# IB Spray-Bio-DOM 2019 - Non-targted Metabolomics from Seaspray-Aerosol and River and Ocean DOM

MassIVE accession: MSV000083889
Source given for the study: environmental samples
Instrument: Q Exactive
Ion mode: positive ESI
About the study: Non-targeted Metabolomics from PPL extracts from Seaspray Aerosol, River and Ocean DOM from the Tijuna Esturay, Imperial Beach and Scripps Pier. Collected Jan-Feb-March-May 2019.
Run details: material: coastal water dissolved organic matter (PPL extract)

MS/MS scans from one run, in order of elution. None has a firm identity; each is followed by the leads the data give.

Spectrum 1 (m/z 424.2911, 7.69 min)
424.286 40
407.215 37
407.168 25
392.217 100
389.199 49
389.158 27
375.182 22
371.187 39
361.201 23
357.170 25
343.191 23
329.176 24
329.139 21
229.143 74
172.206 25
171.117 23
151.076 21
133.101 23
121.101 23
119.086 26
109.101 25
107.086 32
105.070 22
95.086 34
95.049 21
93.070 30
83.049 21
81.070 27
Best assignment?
Small ions: 107.086 C8H11+, 95.086 C7H11+, 93.070 C7H9+.

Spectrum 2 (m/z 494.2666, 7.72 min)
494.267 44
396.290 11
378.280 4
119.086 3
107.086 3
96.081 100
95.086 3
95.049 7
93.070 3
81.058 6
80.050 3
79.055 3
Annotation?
Neutral losses: H3PO4 to 396.290. Candidate ion formulas, none certain: C26H41NO6P+ (96% of fragment height). If right, neutral C26H40NO6P, [M+H]+. Under C26H41NO6P+: fragment formulas: 396.290 C26H38NO2+, 96.081 C6H10N+, 95.049 C6H7O+.

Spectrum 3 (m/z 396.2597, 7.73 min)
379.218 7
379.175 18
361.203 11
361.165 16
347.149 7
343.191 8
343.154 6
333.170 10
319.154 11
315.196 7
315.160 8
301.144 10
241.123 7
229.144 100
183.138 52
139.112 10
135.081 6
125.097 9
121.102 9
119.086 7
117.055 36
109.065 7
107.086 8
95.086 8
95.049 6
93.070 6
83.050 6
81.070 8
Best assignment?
Ion formula probably C18H38NO8+. Another ion of the same compound would help confirm this. Much of the strong signal is not assigned to this ion.

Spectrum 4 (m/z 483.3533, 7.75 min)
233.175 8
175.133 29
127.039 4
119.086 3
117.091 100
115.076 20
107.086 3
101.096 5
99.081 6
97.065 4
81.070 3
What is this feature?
Peaks explained: 175.133 C9H19O3+, 117.091 C6H13O2+. [M+H]+ of C24H50O9; probably PPG (8), CC(O)COC(C)COC(C)COC(C)COC(C)COC(C)COC(C)COC(C)CO or a near isomer.
Ranked candidates for C24H50O9 [M+H]+: PPG (8), CC(O)COC(C)COC(C)COC(C)COC(C)COC(C)COC(C)COC(C)CO, p=0.32 | CC(O)COC(C)COC(C)COC(C)COCC(C)OCC(C)OCC(C)OCC(C)O, p=0.06 | something else, p=0.62

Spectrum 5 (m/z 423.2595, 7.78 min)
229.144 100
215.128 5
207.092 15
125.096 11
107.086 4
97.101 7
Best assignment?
Ion formula probably C20H39O9+.

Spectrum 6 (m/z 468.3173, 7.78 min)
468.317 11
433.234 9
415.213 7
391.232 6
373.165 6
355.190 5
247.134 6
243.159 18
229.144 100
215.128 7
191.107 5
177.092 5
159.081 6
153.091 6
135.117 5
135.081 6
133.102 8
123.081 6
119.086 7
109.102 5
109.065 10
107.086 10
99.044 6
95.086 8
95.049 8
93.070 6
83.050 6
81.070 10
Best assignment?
Likely formula C22H42O9 ([M+NH4]+, ion C22H46NO9+).

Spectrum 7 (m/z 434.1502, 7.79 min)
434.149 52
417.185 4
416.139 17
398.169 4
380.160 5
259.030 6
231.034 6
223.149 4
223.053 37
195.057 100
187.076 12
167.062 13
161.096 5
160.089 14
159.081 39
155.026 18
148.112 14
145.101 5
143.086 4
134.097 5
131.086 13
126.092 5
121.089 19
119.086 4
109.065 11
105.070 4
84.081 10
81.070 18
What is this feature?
Neutral losses: H2O to 416.139. Small ions: 148.112 C10H14N+, 131.086 C10H11+, 81.070 C6H9+. Candidate ion formulas, none certain: C20H30Cl2NO5+ (97% of fragment height).

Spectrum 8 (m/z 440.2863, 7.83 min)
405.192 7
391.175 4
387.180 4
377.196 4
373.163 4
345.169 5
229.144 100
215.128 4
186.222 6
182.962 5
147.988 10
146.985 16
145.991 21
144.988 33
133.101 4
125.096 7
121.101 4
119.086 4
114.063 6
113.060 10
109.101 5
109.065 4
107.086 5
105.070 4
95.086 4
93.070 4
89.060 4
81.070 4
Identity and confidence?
Likely formula C20H38O9 ([M+NH4]+, ion C20H42NO9+). This scan alone may not settle the call.

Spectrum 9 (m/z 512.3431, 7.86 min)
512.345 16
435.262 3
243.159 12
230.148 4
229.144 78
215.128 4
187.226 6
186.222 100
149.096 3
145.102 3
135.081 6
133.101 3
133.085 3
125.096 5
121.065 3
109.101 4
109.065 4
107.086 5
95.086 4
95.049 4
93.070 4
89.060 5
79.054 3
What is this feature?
Ion formula C24H50NO10+; adduct and structure open. This scan alone may not settle the call.

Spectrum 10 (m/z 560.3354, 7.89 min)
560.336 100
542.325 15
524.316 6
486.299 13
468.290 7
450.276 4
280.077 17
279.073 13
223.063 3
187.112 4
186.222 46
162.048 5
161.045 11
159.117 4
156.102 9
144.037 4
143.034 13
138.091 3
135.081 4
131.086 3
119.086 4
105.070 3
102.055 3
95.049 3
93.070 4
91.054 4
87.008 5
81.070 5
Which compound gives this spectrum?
Neutral losses: H2O to 542.325. Small ions: 161.045 C6H9O5+, 156.102 C8H14NO2+, 143.034 C6H7O4+.

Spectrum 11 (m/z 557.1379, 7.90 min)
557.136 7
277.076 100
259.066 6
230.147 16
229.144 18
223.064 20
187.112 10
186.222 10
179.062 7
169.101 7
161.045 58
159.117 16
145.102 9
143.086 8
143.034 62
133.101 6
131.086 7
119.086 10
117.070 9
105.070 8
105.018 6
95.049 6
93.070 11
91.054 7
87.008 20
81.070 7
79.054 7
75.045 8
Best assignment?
Small ions: 161.045 C6H9O5+, 143.034 C6H7O4+, 87.008 C3H3O3+.

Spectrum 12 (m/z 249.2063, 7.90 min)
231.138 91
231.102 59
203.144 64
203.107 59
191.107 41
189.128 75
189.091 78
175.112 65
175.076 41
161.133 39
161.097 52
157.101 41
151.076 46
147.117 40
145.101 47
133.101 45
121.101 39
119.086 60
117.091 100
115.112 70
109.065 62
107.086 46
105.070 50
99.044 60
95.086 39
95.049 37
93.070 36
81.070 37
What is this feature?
Ion formula probably C13H29O4+. This scan alone may not settle the call.

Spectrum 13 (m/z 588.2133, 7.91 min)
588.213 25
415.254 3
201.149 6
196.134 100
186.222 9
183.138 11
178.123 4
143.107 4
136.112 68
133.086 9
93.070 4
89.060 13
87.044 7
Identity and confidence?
Small ions: 136.112 C9H14N+, 133.086 C6H13O3+, 89.060 C4H9O2+. Candidate ion formulas, none certain: C22H38NO17+ (95% of fragment height).

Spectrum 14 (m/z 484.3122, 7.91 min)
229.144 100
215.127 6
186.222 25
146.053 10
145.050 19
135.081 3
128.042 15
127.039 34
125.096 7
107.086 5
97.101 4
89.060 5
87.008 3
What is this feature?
Ion formula probably C22H46NO10+.

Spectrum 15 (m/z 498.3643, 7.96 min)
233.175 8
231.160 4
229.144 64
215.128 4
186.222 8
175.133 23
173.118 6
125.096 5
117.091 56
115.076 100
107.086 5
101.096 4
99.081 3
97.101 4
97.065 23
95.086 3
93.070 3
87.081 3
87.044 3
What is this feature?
Main product ions: 229.144 C12H21O4+, 186.222 C12H28N+, 175.133 C9H19O3+, 117.091 C6H13O2+, 115.076 C6H11O2+, 97.065 C6H9O+. Likely formula C24H48O9 ([M+NH4]+, ion C24H52NO9+).

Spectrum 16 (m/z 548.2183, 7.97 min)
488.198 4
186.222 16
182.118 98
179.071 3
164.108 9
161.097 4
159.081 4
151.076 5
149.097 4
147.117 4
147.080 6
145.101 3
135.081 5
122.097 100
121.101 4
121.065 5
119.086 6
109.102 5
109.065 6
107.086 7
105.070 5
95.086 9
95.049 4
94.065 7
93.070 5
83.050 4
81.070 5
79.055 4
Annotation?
Small ions: 164.108 C10H14NO+, 122.097 C8H12N+, 95.086 C7H11+. Candidate ion formulas, none certain: C20H38NO16+ (100% of fragment height); C24H40NO9P2+ (100% of fragment height).

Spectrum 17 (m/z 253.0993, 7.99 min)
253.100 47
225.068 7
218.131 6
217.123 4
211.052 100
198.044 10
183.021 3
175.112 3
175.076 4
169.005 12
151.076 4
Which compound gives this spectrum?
Neutral losses: C3H6 to 211.052. Peaks explained: 225.068 C12H14ClO2+, 211.052 C11H12ClO2+, 175.076 C11H11O2+, 169.005 C8H6ClO2+. Ion formula probably C14H18ClO2+.

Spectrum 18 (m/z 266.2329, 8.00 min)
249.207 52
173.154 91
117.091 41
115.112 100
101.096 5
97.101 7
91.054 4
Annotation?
Neutral losses: NH3 to 249.207. Likely Tri(propylene glycol) butyl ether, CCCCOCC(C)OCC(C)OCC(C)O (C13H28O4, [M+NH4]+).
Ranked candidates for C13H28O4 [M+NH4]+: Tri(propylene glycol) butyl ether, CCCCOCC(C)OCC(C)OCC(C)O, p=0.70 | 3-[3-(3-butoxypropoxy)propoxy]propan-1-ol, CCCCOCCCOCCCOCCCO, p=0.08 | something else, p=0.22

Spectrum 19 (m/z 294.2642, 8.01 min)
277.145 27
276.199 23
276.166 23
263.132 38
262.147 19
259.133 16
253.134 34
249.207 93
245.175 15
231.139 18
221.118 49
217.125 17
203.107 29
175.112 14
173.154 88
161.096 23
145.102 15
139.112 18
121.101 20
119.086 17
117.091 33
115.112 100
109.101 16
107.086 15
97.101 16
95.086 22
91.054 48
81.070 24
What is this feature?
Neutral losses: C2H7N to 249.207. Ion formula C15H36NO4+; adduct and structure open. This scan alone may not settle the call.
